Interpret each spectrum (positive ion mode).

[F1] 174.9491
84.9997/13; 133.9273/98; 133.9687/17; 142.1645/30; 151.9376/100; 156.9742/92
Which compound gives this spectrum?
Likely inorganic or metal-containing ion. Estimated probability 0.65. tR 84 s.

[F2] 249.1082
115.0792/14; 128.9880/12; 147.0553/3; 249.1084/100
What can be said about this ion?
The ion is C12H18NaO4+. This ion alone may not settle the call. tR 119 s.

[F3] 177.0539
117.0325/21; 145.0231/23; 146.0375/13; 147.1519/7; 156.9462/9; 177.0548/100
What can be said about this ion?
The ion is C10H9O3+. tR 139 s.

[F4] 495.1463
435.1282/10 [C21H23O10+ loss of H5NaO2]; 460.6894/10; 477.1345/20 [C21H26NaO11+ loss of H2O]; 495.1463/100 [C21H28NaO12+ (precursor)]
Identity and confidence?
Ion formula probably C21H28NaO12+. Estimated probability 0.81. tR 154 s.
Ranked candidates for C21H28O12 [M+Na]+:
CC1=CC2OC3C(O)CC(C)(C34CO4)C2(COC2OC(C(=O)O)C(O)C(O)C2O)C(O)C1=O: 0.12
other: 0.88

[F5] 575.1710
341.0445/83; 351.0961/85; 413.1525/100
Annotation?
Ion formula probably C23H22F3N10O5+. This ion alone may not settle the call. Estimated probability 0.68. tR 168 s.

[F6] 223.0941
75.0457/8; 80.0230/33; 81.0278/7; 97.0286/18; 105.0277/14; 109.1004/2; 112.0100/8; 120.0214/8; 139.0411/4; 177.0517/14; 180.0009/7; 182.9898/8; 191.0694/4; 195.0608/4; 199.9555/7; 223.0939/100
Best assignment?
Ion formula probably C10H16NaO4+. tR 176 s.

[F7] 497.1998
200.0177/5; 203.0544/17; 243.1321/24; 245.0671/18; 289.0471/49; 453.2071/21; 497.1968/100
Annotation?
The ion is C22H34NaO11+. A better scan would help confirm this. tR 179 s.

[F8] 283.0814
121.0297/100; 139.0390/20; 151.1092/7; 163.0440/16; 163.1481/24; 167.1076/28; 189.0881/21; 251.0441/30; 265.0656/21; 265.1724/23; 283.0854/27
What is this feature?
Neutral losses: C6H10O5 to 121.0297. Small ions: 139.0390 C7H7O3+. tR 180 s.

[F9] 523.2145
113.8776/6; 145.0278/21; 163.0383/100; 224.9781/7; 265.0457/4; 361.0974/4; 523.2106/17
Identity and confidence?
Tentative formulas, best first: C19H40O14P+, score 0.16. tR 183 s.

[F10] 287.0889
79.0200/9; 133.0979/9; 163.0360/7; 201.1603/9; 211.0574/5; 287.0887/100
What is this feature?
The ion is C14H16NaO5+. This ion alone may not settle the call. tR 217 s.

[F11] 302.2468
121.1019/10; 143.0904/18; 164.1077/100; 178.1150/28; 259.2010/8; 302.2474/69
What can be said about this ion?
Ion formula probably C20H32NO+. A better scan would help confirm this. tR 247 s.

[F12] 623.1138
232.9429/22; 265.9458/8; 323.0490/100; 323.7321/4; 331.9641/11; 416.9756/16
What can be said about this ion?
Likely inorganic or metal-containing ion. Estimated probability 0.65. tR 255 s.

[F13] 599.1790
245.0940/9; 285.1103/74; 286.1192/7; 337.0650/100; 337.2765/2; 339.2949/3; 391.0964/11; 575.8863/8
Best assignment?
Tentative formulas, best first: C34H28N2NaO7+, score 0.09. tR 265 s.

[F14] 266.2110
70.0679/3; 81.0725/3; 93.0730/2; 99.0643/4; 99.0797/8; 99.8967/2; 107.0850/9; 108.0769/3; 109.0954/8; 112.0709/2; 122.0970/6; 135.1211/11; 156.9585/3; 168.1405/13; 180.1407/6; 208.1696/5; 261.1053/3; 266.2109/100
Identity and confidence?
Ion formula probably C16H28NO2+. tR 283 s.

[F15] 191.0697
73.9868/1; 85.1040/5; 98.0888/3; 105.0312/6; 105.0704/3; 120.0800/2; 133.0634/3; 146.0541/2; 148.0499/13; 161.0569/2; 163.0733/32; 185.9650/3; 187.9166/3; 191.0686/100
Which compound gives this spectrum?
Ion formula probably C11H11O3+. The call may need more than this one scan. tR 297 s.

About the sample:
Source: Rosmarinus officinalis
Instrument: Maxis II qTOF
Setting: plant zone 3
Material: leaf
Method: Maxis II qTOF
Title: Rosmarinus officinalis - Rosemary plant - 3D molecular cartography
